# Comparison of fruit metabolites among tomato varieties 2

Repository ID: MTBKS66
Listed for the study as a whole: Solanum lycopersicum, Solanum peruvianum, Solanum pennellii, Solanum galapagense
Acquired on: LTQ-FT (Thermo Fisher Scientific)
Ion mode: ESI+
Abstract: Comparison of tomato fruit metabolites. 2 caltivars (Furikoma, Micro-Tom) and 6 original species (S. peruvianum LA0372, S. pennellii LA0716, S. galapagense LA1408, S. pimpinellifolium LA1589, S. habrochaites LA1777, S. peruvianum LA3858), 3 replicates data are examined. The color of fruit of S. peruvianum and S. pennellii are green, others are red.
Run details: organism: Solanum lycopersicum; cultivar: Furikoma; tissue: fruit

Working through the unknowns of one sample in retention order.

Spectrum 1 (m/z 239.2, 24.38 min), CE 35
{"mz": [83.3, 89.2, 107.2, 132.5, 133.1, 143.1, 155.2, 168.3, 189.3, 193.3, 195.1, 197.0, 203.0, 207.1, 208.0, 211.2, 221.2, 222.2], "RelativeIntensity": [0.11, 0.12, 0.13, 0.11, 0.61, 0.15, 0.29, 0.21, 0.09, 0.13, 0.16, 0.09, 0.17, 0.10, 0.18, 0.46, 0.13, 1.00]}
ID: Best ion formula, uncertain: C14H27N2O+. A better scan would help confirm this.

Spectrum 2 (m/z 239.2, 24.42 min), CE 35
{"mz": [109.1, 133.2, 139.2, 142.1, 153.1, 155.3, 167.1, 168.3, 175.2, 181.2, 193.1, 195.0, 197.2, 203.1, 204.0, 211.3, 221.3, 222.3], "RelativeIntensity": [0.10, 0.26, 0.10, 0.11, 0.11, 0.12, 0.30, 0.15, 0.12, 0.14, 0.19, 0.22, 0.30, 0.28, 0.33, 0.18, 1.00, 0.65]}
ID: Best ion formula, uncertain: C14H27N2O+. A better scan would help confirm this.

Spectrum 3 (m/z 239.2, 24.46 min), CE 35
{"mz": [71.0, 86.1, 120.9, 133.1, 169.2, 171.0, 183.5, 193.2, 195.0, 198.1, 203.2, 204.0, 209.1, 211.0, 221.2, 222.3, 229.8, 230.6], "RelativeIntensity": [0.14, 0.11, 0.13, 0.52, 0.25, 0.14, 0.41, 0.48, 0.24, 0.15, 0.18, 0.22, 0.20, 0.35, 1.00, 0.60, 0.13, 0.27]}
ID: Best ion formula, uncertain: C14H27N2O+. A better scan would help confirm this.

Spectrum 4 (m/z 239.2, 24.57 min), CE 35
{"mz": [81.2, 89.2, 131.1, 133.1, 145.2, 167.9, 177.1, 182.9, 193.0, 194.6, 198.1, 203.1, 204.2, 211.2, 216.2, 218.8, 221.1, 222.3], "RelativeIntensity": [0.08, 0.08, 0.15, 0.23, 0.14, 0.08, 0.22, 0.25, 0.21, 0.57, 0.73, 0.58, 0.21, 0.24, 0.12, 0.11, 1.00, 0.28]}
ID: Best ion formula, uncertain: C14H27N2O+. The call may need more than this one scan.

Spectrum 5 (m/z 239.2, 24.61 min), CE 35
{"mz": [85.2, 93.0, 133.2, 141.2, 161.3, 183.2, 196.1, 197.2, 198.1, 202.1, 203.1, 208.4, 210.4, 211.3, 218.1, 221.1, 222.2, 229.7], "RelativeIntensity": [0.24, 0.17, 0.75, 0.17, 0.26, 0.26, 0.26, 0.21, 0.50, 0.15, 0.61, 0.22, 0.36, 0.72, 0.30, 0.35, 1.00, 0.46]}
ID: Best ion formula, uncertain: C14H27N2O+. The call may need more than this one scan.

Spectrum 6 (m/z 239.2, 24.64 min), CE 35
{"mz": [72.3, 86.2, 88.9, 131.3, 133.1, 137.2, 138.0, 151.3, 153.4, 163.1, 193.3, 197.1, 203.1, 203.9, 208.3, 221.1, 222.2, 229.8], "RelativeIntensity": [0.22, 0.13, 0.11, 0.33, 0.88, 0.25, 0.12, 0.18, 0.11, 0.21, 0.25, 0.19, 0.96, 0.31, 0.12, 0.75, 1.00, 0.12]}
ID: Best ion formula, uncertain: C14H27N2O+. The call may need more than this one scan.

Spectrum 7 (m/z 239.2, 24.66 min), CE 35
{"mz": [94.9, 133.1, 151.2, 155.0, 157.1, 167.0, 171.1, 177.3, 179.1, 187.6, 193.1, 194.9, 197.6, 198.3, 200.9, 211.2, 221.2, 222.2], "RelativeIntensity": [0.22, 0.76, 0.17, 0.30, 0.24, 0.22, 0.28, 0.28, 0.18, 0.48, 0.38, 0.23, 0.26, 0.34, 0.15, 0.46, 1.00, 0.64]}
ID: Best ion formula, uncertain: C14H27N2O+. The call may need more than this one scan.

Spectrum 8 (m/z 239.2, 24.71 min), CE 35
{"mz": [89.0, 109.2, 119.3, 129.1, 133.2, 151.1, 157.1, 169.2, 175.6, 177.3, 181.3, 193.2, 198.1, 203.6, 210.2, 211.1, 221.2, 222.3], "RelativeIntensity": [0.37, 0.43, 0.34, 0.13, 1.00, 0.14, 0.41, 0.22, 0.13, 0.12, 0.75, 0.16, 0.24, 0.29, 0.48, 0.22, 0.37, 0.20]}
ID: Best ion formula, uncertain: C14H27N2O+. The call may need more than this one scan.

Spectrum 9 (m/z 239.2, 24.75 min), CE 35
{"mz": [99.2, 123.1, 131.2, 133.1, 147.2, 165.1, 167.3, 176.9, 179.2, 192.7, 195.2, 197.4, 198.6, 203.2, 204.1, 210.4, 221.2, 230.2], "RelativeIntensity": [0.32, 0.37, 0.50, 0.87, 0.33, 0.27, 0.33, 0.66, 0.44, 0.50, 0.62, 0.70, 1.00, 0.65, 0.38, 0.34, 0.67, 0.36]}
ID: Best ion formula, uncertain: C14H27N2O+. The call may need more than this one scan.

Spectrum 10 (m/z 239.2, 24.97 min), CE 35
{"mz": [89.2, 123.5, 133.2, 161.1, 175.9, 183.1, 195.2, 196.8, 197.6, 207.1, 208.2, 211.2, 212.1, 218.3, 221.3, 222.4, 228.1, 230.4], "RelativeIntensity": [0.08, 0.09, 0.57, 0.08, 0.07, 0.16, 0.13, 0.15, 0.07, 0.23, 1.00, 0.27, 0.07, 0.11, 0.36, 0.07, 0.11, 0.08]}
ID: Best ion formula, uncertain: C14H27N2O+. The call may need more than this one scan.

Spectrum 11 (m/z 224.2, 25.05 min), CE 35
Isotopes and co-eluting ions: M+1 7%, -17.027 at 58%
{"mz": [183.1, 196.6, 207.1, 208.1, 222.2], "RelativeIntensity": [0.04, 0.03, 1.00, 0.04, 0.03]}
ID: Best ion formula, uncertain: C10H26NO4+. This ion alone may not settle the call.

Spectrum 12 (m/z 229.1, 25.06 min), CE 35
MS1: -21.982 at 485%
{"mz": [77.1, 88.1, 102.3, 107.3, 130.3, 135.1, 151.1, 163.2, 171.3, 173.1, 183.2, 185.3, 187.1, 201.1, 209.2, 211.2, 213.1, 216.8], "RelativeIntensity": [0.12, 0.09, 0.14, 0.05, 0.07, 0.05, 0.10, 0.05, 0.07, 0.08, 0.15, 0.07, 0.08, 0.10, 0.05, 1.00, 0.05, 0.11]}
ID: Best ion formula, uncertain: C10H22NaO4+. This ion alone may not settle the call.

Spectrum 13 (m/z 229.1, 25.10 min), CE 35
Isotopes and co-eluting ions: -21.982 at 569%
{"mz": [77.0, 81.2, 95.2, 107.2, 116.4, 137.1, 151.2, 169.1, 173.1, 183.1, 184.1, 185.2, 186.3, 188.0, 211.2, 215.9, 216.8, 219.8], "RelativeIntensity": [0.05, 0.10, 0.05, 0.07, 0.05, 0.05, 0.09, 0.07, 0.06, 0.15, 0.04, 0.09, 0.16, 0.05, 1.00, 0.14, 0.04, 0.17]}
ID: Best ion formula, uncertain: C10H22NaO4+. This ion alone may not settle the call.

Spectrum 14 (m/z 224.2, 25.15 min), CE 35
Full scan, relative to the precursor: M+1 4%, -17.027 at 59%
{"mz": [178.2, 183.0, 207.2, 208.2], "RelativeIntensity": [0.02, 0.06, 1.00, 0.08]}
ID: Likely siloxane background ion. A better scan would help confirm this.

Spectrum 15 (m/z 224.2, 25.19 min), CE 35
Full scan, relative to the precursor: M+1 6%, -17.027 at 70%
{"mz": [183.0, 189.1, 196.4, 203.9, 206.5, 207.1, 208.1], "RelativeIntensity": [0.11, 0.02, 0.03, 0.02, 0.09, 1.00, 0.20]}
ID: Likely siloxane background ion. A better scan would help confirm this.

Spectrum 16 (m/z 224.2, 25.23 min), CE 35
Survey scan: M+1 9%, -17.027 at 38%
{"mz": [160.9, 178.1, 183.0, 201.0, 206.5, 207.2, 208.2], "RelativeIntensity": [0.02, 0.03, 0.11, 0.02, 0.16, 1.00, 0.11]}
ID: Likely siloxane background ion. A better scan would help confirm this.

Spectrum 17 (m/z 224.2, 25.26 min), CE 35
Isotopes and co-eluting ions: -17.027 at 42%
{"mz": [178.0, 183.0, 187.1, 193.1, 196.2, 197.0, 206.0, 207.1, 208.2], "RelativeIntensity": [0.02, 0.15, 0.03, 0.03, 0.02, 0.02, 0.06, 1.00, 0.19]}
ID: Likely siloxane background ion. A better scan would help confirm this.

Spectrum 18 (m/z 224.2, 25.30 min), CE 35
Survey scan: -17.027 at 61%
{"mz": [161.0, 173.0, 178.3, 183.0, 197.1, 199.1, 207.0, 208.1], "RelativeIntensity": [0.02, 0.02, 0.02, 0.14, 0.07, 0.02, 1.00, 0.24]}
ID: Likely siloxane background ion. A better scan would help confirm this.

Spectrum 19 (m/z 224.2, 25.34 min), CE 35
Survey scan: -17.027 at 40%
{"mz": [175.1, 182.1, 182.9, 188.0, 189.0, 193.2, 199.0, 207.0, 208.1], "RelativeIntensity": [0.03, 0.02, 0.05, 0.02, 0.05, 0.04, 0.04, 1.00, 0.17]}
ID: Likely siloxane background ion. A better scan would help confirm this.

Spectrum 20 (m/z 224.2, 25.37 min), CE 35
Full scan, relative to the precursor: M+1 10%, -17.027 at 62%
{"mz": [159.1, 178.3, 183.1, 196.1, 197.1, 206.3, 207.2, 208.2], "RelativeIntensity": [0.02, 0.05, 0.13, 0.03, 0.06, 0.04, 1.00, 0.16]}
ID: Likely siloxane background ion. A better scan would help confirm this.

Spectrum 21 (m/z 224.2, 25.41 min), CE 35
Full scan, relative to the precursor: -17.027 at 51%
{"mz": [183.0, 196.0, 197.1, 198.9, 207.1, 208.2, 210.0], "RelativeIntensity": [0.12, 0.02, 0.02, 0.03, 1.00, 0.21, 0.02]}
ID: Likely siloxane background ion. A better scan would help confirm this.

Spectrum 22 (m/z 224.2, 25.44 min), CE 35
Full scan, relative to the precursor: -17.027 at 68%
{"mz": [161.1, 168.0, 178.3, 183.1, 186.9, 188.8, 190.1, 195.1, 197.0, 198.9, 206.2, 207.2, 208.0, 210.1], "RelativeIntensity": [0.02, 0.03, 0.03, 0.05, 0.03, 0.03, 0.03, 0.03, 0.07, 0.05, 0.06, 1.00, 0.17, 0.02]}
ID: Likely siloxane background ion. A better scan would help confirm this.

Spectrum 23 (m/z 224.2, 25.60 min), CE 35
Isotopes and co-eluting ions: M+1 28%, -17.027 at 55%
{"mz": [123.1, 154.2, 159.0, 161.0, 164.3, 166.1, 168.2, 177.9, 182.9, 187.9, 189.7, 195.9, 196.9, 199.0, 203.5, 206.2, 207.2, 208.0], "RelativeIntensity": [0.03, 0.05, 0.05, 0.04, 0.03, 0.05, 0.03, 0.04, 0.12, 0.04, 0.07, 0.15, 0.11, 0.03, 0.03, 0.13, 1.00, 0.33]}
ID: Best ion formula, uncertain: C10H26NO4+. This ion alone may not settle the call.

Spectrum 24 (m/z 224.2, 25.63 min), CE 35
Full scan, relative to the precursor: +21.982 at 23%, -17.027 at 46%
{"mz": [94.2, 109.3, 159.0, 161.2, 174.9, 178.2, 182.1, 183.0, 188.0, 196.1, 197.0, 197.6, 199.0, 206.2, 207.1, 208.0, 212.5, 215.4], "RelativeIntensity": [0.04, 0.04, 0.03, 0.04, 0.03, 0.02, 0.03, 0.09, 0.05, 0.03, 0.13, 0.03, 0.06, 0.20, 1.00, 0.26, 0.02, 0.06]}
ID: Best ion formula, uncertain: C10H26NO4+. This ion alone may not settle the call.

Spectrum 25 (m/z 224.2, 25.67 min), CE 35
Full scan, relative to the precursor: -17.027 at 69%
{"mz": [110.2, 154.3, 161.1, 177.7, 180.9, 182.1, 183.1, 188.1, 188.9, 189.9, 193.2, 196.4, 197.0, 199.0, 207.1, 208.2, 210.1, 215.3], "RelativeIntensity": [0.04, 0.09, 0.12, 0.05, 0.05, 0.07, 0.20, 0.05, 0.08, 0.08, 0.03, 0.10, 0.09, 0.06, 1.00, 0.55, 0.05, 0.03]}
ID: Best ion formula, uncertain: C10H26NO4+. This ion alone may not settle the call.
